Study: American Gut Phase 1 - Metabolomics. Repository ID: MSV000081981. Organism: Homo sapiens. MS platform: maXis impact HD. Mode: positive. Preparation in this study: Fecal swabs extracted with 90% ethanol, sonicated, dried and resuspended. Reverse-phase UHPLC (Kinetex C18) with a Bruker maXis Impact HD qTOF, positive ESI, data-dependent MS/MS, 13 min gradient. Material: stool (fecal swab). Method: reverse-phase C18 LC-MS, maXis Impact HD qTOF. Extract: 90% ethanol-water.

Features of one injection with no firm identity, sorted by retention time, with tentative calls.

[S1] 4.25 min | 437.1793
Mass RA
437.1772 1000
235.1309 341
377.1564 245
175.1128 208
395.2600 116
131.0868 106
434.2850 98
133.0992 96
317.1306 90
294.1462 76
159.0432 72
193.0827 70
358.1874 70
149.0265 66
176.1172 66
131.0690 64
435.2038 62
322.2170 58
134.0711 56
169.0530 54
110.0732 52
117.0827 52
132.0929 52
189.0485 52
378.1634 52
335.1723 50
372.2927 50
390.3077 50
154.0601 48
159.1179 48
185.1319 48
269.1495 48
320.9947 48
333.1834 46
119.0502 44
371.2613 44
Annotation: Best ion formula, uncertain: C20H30NaO9+. A better scan would help confirm this.

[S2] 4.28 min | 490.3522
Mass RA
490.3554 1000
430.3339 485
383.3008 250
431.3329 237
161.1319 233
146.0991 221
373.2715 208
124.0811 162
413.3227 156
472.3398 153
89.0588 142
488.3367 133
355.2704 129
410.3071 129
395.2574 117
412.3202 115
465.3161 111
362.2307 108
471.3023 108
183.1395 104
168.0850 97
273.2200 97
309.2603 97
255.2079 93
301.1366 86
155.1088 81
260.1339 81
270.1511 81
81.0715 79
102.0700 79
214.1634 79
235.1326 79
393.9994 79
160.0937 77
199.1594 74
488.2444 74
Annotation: Ion formula C29H48NO5+; adduct and structure open. A better scan would help confirm this.

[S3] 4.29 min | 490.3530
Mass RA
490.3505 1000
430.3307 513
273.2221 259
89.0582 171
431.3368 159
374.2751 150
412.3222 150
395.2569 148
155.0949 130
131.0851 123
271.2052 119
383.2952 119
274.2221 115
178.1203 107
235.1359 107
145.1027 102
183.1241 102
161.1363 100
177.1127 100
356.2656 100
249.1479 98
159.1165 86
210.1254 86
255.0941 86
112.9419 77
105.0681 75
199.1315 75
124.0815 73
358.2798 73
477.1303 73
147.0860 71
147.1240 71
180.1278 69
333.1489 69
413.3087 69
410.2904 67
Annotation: Best ion formula, uncertain: C29H48NO5+.

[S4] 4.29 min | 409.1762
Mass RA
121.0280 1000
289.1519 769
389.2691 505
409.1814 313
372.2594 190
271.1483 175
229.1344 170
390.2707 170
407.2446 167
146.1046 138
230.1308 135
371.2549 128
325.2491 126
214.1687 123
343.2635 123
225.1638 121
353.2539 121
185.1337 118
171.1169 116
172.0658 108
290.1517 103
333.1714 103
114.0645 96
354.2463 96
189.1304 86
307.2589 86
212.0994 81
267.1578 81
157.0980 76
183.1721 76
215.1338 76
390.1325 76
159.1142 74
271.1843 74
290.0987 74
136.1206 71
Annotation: Low-mass fragments fit 171.1169 C13H15+. No formula scored well. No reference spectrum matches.

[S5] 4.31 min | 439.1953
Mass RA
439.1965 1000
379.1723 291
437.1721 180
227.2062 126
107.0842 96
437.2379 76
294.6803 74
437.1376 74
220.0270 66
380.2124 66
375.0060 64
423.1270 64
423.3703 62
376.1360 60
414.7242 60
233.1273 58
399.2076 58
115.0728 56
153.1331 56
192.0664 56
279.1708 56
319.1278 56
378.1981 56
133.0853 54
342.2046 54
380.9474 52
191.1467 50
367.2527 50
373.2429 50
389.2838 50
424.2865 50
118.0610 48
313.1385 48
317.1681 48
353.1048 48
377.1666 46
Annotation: Best ion formula, uncertain: C20H32NaO9+. A better scan would help confirm this.

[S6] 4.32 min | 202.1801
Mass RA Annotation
202.1817 1000 C11H24NO2+ (precursor)
174.1861 377 C10H24NO+ (CO lost)
184.1699 163 C11H22NO+ (H2O lost)
165.0707 152
166.0779 135
93.0751 25
165.1663 23
161.0724 21
175.1877 20
168.0785 19
140.0599 19
156.1747 18 C10H22N+ (CH2O2 lost)
167.0780 17
118.0830 16
185.1742 16
Annotation: Ion formula C11H24NO2+; adduct and structure open. A better scan would help confirm this. (p = 0.98).
Structure candidates for C11H23NO2 [M+H]+, most likely first: 16% 11-aminoundecanoicacid, NCCCCCCCCCCC(=O)O; 84% other

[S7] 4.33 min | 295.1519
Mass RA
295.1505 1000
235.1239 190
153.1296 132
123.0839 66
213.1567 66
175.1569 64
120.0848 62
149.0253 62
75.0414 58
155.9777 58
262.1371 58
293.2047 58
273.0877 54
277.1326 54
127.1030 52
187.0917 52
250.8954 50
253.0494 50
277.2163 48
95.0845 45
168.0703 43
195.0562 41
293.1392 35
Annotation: Best ion formula, uncertain: C14H24NaO5+. A better scan would help confirm this.

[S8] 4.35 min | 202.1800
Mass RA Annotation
202.1806 1000 C11H24NO2+ (precursor)
174.1857 333 C10H24NO+ (CO lost)
184.1691 165 C11H22NO+ (H2O lost)
166.0793 65
175.1866 47
156.1730 42
193.0787 37
165.0681 36
164.0645 18
185.1747 18
171.1205 17
Annotation: Ion C11H24NO2+, likely [M+H]+ of C11H23NO2; structure open. A better scan would help confirm this. (p = 0.84)

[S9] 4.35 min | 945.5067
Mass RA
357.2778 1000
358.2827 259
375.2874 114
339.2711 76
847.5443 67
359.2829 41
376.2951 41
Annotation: Best ion formula, uncertain: C48H81O14S2+. A better scan would help confirm this.

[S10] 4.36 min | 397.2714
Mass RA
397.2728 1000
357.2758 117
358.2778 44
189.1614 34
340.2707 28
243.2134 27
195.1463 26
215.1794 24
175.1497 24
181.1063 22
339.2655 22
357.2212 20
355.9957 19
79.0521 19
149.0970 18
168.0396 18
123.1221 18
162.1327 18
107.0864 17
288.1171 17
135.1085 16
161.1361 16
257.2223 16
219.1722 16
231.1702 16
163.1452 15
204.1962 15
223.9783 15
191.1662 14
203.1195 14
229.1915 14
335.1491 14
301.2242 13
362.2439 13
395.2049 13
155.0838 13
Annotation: Best ion formula, uncertain: C24H38NaO3+.

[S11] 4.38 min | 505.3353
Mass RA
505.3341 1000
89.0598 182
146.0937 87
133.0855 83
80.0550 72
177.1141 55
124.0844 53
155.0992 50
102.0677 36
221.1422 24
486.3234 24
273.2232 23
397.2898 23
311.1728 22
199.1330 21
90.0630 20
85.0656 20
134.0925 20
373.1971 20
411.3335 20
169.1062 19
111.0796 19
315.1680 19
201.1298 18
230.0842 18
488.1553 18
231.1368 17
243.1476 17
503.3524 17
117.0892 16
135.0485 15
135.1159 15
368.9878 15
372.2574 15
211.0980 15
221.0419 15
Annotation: Best ion formula, uncertain: C29H46NO6+. What was isolated is the M+1 isotope of that ion. (p = 0.63)

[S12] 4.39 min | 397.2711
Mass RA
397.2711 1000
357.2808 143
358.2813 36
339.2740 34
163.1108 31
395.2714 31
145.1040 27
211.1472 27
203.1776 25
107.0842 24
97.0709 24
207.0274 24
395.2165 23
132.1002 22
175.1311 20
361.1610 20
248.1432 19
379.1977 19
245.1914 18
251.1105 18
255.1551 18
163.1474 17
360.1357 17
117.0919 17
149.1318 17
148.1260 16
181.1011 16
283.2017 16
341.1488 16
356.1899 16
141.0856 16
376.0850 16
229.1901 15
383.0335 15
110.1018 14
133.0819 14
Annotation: Best ion formula, uncertain: C24H38NaO3+. A better scan would help confirm this.

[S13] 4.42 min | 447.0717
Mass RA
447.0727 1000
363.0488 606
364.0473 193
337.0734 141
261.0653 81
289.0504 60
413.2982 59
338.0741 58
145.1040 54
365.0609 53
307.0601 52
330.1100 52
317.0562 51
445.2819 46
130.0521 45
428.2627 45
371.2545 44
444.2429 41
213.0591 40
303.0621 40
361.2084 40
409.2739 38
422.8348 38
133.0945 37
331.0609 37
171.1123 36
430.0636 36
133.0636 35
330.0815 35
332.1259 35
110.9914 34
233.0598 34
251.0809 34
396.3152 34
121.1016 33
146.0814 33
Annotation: Low-mass fragments fit 146.0814 C6H12NO3+, 121.1016 C9H13+. No formula scored well. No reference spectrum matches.

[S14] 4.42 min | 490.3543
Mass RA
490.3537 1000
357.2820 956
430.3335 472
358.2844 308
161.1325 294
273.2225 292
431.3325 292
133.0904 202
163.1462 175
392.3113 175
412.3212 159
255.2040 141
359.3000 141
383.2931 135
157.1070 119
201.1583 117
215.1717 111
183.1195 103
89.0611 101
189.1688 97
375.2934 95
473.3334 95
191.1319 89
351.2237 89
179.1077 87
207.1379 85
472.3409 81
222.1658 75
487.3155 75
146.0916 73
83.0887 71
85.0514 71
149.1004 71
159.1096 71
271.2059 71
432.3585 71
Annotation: Best ion formula, uncertain: C29H48NO5+. A better scan would help confirm this.

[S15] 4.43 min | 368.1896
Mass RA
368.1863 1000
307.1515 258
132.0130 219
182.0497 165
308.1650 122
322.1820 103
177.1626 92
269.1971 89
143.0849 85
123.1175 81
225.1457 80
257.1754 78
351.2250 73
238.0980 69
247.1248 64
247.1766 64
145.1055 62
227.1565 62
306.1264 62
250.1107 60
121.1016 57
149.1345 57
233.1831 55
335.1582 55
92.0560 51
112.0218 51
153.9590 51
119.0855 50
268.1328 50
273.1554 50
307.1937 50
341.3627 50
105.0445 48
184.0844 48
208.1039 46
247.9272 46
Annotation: Low-mass fragments fit 121.1016 C9H13+, 119.0855 C9H11+, 105.0445 C6H5N2+. No formula scored well. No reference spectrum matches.

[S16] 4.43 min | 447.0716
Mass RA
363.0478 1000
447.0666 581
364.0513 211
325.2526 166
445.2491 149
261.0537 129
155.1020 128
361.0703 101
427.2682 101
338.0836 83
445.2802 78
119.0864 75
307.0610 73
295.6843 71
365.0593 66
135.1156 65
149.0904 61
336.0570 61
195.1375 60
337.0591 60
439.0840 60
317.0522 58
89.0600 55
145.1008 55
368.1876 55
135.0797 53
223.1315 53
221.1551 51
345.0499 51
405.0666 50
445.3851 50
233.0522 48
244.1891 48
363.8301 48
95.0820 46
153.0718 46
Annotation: Precursor loses C3H2O3 to 361.0703. Low-mass fragments fit 145.1008 C11H13+, 89.0600 C4H9O2+. No formula scored well. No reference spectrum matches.
